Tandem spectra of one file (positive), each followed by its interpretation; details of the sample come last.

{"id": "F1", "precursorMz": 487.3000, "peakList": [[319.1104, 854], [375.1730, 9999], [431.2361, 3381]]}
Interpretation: Fragment formulas: 431.2361 C25H36O4P+, 375.1730 C21H28O4P+, 319.1104 C17H20O4P+. [M+H]+ of C29H43O4P; best candidate, uncertain: CC(C)(C)c1cc2c(c(C(C)(C)C)c1)OP(=O)(O)Oc1c(cc(C(C)(C)C)cc1C(C)(C)C)C2. (p = 0.52). Retention time: 306 s.
Structure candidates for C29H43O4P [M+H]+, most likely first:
52% CC(C)(C)c1cc2c(c(C(C)(C)C)c1)OP(=O)(O)Oc1c(cc(C(C)(C)C)cc1C(C)(C)C)C2
4% CC(C)(C)c1ccc2c(C(C)(C)C)c1Cc1c(C(C)(C)C)ccc(c1C(C)(C)C)OP(=O)(O)O2
4% COP1(=O)Oc2c(cc(C(C)(C)C)cc2C(C)(C)C)-c2cc(C(C)(C)C)cc(C(C)(C)C)c2O1
4% CC(C)(C)c1cc2c(c(C(C)(C)C)c1)Cc1c(cc(C(C)(C)C)cc1C(C)(C)C)OP(=O)(O)O2
36% not listed

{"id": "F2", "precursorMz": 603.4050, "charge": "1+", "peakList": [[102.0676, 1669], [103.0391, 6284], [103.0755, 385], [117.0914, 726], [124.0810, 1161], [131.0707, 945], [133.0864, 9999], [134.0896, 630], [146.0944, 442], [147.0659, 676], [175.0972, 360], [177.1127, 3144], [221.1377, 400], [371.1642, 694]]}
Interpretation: By mass alone: 133.0864 C6H13O3+, 131.0707 C6H11O3+, 117.0914 C6H13O2+, 103.0391 C4H7O3+. Possible markers: 133.0864 (polyethylene glycol unit). No confident formula. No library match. Retention time: 307 s.

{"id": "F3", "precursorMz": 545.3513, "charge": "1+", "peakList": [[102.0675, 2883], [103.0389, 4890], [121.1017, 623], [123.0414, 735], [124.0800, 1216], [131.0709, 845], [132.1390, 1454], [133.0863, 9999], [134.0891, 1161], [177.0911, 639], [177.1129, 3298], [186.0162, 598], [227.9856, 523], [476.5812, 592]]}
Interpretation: By mass alone: 133.0863 C6H13O3+, 132.1390 C7H18NO+, 131.0709 C6H11O3+, 121.1017 C9H13+, 103.0389 C4H7O3+. Possible markers: 133.0863 (polyethylene glycol unit). No confident formula. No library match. Retention time: 308 s.

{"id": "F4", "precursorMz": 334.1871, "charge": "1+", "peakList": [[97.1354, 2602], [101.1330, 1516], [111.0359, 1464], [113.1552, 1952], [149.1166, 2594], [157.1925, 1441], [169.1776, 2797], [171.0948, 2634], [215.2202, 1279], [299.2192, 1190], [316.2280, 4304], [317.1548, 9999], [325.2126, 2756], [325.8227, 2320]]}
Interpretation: Best ion formula, uncertain: C15H28NO7+. A better scan would help confirm this. Much of the strong signal is not assigned to this ion. Retention time: 309 s.

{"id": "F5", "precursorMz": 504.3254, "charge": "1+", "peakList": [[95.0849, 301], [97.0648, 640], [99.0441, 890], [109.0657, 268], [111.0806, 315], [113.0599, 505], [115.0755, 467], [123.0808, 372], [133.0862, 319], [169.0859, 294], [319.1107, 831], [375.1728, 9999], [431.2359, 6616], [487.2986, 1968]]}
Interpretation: Losses from the precursor: NH3 to 487.2986. Main product ions: 431.2359 C25H36O4P+, 375.1728 C21H28O4P+. Best ion formula, uncertain: C29H47NO4P+. (p = 0.59). Retention time: 310 s.
Structure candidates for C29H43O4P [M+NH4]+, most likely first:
47% CC(C)(C)c1cc2c(c(C(C)(C)C)c1)OP(=O)(O)Oc1c(cc(C(C)(C)C)cc1C(C)(C)C)C2
53% not listed

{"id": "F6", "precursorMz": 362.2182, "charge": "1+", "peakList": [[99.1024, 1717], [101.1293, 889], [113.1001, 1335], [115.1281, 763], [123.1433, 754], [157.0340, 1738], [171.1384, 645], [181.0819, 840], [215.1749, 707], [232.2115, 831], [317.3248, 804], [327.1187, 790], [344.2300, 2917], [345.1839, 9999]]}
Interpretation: Composition C17H32NO7+; not identified further. A better scan would help confirm this. Much of the strong signal is not assigned to this ion. Retention time: 313 s.

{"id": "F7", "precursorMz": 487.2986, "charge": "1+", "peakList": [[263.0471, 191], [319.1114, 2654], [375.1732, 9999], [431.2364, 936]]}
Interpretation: Assigned ions: 431.2364 C25H36O4P+, 375.1732 C21H28O4P+. [M+H]+ of C29H43O4P; best candidate, uncertain: CC(C)(C)c1cc2c(c(C(C)(C)C)c1)OP(=O)(O)Oc1c(cc(C(C)(C)C)cc1C(C)(C)C)C2. (p = 0.54). Retention time: 316 s.
Structure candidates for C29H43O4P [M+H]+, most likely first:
54% CC(C)(C)c1cc2c(c(C(C)(C)C)c1)OP(=O)(O)Oc1c(cc(C(C)(C)C)cc1C(C)(C)C)C2
4% CC(C)(C)c1ccc2c(C(C)(C)C)c1Cc1c(C(C)(C)C)ccc(c1C(C)(C)C)OP(=O)(O)O2
4% COP1(=O)Oc2c(cc(C(C)(C)C)cc2C(C)(C)C)-c2cc(C(C)(C)C)cc(C(C)(C)C)c2O1
4% CC(C)(C)c1cc2c(c(C(C)(C)C)c1)Cc1c(cc(C(C)(C)C)cc1C(C)(C)C)OP(=O)(O)O2
34% not listed

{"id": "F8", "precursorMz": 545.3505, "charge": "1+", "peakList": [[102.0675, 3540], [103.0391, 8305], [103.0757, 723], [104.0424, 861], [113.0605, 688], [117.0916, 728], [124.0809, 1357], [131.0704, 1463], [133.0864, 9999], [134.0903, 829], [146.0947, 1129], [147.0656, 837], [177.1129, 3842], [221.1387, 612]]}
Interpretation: By mass alone: 147.0656 C6H11O4+, 133.0864 C6H13O3+, 131.0704 C6H11O3+, 117.0916 C6H13O2+, 103.0391 C4H7O3+. Possible markers: 133.0864 (polyethylene glycol unit). No confident formula. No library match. Retention time: 318 s.

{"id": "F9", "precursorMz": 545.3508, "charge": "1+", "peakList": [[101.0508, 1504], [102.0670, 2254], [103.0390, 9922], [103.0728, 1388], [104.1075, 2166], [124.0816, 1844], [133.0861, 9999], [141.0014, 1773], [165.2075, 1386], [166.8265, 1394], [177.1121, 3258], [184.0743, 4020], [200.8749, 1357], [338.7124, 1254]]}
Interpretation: By mass alone: 133.0861 C6H13O3+, 104.1075 C5H14NO+, 103.0390 C4H7O3+. Possible markers: 133.0861 (polyethylene glycol unit), 104.1075 (choline). No confident formula. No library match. Retention time: 327 s.

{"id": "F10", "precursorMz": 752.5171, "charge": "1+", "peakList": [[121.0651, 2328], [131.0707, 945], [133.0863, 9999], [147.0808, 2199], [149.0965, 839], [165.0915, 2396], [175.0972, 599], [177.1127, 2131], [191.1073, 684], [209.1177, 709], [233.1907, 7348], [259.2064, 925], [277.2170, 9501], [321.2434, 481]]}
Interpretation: Assigned ions: 277.2170 C18H29O2+, 233.1907 C16H25O+, 133.0863 C6H13O3+. [M+NH4]+ of C38H70O13; a weak lead is CC(C)(C)CC(C)(C)c1ccc(OCCOCCOCCOCCOCCOCCOCCOCCOCCOCCOCCOCCO)cc1 or something close to it. (p = 0.51). Retention time: 330 s.
Structure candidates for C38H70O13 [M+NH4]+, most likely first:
42% CC(C)(C)CC(C)(C)c1ccc(OCCOCCOCCOCCOCCOCCOCCOCCOCCOCCOCCOCCO)cc1
17% CCCCCCCCc1ccc(OCCOCCOCCOCCOCCOCCOCCOCCOCCOCCOCCOCCO)cc1
41% not listed

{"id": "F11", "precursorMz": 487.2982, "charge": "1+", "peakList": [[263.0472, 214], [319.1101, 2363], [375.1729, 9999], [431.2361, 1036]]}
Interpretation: Losses from the precursor: C4H8 to 431.2361. Fragment formulas: 431.2361 C25H36O4P+, 375.1729 C21H28O4P+, 319.1101 C17H20O4P+. [M+H]+ of C29H43O4P; best candidate, uncertain: CC(C)(C)c1cc2c(c(C(C)(C)C)c1)OP(=O)(O)Oc1c(cc(C(C)(C)C)cc1C(C)(C)C)C2. (p = 0.54). Retention time: 338 s.
Structure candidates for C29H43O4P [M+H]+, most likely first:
54% CC(C)(C)c1cc2c(c(C(C)(C)C)c1)OP(=O)(O)Oc1c(cc(C(C)(C)C)cc1C(C)(C)C)C2
4% CC(C)(C)c1ccc2c(C(C)(C)C)c1Cc1c(C(C)(C)C)ccc(c1C(C)(C)C)OP(=O)(O)O2
4% COP1(=O)Oc2c(cc(C(C)(C)C)cc2C(C)(C)C)-c2cc(C(C)(C)C)cc(C(C)(C)C)c2O1
4% CC(C)(C)c1cc2c(c(C(C)(C)C)c1)Cc1c(cc(C(C)(C)C)cc1C(C)(C)C)OP(=O)(O)O2
34% not listed

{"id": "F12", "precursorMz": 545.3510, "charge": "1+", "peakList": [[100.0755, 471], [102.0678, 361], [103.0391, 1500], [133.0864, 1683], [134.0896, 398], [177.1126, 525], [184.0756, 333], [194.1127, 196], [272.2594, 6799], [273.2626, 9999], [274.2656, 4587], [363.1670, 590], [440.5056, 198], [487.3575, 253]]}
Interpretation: By mass alone: 133.0864 C6H13O3+, 103.0391 C4H7O3+. Possible markers: 133.0864 (polyethylene glycol unit). No confident formula. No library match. Retention time: 338 s.

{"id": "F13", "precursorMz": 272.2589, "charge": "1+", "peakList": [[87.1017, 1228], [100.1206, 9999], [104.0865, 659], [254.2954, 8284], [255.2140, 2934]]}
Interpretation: Composition C16H34NO2+; not identified further. Retention time: 340 s.

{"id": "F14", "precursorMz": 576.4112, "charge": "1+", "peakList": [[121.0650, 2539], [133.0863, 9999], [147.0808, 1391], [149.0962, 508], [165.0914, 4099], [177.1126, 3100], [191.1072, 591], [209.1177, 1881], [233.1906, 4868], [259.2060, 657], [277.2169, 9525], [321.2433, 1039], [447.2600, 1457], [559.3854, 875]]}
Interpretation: Peaks explained: 277.2169 C18H29O2+, 233.1906 C16H25O+, 177.1126 C8H17O4+, 165.0914 C10H13O2+, 133.0863 C6H13O3+, 121.0650 C8H9O+. [M+NH4]+ of C30H54O9; best candidate, uncertain: Anapoe-X-114, CC(C)(C)CC(C)(C)c1ccc(OCCOCCOCCOCCOCCOCCOCCOCCO)cc1. Class: Benzene and substituted derivatives. (p = 0.61). Retention time: 358 s.
Structure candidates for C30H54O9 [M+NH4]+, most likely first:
61% Anapoe-X-114, CC(C)(C)CC(C)(C)c1ccc(OCCOCCOCCOCCOCCOCCOCCOCCO)cc1
39% not listed

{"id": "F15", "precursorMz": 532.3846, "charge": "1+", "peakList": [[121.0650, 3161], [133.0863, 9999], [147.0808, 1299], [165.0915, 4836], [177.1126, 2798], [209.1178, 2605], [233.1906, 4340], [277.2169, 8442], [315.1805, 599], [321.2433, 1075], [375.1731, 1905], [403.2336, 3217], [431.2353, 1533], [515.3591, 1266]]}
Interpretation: Losses from the precursor: NH3 to 515.3591. Main product ions: 403.2336 C20H35O8+, 277.2169 C18H29O2+, 233.1906 C16H25O+, 165.0915 C10H13O2+. [M+NH4]+ of C28H50O8, probably CC(C)(C)CC(C)(C)c1ccc(OCCOCCOCCOCCOCCOCCOCCO)cc1. (p = 0.73). Retention time: 363 s.
Structure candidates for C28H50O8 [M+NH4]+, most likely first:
73% CC(C)(C)CC(C)(C)c1ccc(OCCOCCOCCOCCOCCOCCOCCO)cc1
27% not listed

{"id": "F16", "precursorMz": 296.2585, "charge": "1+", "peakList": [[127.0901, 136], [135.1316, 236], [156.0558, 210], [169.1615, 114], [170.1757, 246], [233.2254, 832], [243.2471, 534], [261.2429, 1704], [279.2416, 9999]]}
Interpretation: Composition C18H34NO2+; not identified further. A better scan would help confirm this. Much of the strong signal is not assigned to this ion. Retention time: 380 s.

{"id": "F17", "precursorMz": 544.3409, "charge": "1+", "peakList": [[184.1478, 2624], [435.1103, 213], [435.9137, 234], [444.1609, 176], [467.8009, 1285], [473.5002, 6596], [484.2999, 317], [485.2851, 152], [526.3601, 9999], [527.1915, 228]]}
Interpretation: Composition C28H51NO7P+; not identified further. A better scan would help confirm this. Much of the strong signal is not assigned to this ion. Retention time: 400 s.

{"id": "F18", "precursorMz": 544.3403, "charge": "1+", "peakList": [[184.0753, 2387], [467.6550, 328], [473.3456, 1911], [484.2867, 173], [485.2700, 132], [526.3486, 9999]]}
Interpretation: Best ion formula, uncertain: C28H51NO7P+. Much of the strong signal is not assigned to this ion. Retention time: 408 s.

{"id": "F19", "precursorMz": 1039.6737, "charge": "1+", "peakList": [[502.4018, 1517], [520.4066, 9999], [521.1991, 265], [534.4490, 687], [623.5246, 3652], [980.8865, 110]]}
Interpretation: Best ion formula, uncertain: C52H101N2O14P2+. A better scan would help confirm this. Much of the strong signal is not assigned to this ion. Retention time: 411 s.

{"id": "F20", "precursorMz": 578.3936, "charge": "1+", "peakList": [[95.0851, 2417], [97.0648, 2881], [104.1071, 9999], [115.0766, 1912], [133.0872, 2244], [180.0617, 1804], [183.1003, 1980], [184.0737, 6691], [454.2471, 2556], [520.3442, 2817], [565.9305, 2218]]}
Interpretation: By mass alone: 104.1071 C5H14NO+, 97.0648 C6H9O+, 95.0851 C7H11+. Possible markers: 104.1071 (choline). No confident formula. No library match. Retention time: 413 s.

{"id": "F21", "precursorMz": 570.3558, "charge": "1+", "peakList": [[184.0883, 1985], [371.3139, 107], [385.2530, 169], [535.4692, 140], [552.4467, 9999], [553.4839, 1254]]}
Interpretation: Composition C30H53NO7P+; not identified further. A better scan would help confirm this. Much of the strong signal is not assigned to this ion. Retention time: 419 s.

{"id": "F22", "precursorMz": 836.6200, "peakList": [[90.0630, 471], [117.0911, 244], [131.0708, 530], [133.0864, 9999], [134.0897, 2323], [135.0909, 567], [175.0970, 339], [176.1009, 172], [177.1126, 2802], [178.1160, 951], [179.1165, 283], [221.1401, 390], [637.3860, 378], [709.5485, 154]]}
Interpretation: By mass alone: 133.0864 C6H13O3+, 131.0708 C6H11O3+. Possible markers: 133.0864 (polyethylene glycol unit). No confident formula. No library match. Retention time: 426 s.

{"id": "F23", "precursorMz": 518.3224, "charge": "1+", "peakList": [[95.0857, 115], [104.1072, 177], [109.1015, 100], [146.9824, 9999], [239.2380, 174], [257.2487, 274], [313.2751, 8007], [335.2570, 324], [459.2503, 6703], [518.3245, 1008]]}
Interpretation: Losses from the precursor: C3H9N to 459.2503. Assigned ions: 459.2503 C21H41NaO7P+, 313.2751 C19H37O3+, 146.9824 C2H5NaO4P+. Tentatively the lipid LPC 16:0 (C24H50NO7P, [M+Na]+). (p = 0.64). Retention time: 435 s.

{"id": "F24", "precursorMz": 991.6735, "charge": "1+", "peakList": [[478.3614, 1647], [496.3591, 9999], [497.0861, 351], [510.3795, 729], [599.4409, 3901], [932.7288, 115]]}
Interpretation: Composition C48H101N2O14P2+; not identified further. A better scan would help confirm this. (p = 0.96). Retention time: 451 s.

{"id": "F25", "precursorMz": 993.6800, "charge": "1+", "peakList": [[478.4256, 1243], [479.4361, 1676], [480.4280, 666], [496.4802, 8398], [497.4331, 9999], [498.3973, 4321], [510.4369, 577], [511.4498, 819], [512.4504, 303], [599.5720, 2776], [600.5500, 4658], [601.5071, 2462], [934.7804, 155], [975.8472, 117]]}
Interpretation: Composition C48H101N2O14P2+; not identified further. The selected precursor is its M+2 isotope peak. (p = 0.92). Retention time: 453 s.

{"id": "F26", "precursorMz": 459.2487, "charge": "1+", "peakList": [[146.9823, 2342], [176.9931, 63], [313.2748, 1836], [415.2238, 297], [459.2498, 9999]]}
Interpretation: [M+Na]+ of C21H41O7P; a weak lead is C=COP(=O)(O)OCC(O)COC(=O)CCCCCCCCCCCCCCC or something close to it. Class: Glycerophospholipids. (p = 0.51). Retention time: 455 s.
Structure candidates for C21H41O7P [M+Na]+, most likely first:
25% C=COP(=O)(O)OCC(O)COC(=O)CCCCCCCCCCCCCCC
10% CCCCCCCCCCCCCCCC(=O)OCC(O)COP1(=O)OCCO1 (in silico)
65% not listed

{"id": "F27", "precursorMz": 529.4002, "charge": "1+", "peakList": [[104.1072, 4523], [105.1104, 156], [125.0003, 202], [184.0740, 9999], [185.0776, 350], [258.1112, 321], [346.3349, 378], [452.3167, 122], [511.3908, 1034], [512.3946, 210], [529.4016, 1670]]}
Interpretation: Losses from the precursor: H2O to 511.3908. By mass alone: 104.1072 C5H14NO+. Possible markers: 104.1072 (choline). No confident formula. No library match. Retention time: 460 s.

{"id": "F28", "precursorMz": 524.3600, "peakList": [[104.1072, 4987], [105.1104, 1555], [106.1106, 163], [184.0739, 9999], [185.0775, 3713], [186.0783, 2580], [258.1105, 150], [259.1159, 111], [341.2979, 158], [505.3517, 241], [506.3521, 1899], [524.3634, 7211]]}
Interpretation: Best ion formula, uncertain: C26H53NO7P+. The selected precursor is its M+2 isotope peak. (p = 0.76). Retention time: 467 s.

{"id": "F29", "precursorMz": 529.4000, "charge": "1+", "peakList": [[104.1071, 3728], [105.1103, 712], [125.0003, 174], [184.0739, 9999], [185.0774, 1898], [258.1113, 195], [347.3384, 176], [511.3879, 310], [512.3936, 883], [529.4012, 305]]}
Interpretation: By mass alone: 104.1071 C5H14NO+. Possible markers: 104.1071 (choline). Candidate ion formulas, none certain: C25H58N2O7P+ (score 0.12, explains 78%). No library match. Retention time: 469 s.

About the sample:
Species: Homo sapiens
MS platform: LTQ Velos ETD
Run details: material: blood plasma; method: LC-MS/MS lipidomics, positive mode
Title: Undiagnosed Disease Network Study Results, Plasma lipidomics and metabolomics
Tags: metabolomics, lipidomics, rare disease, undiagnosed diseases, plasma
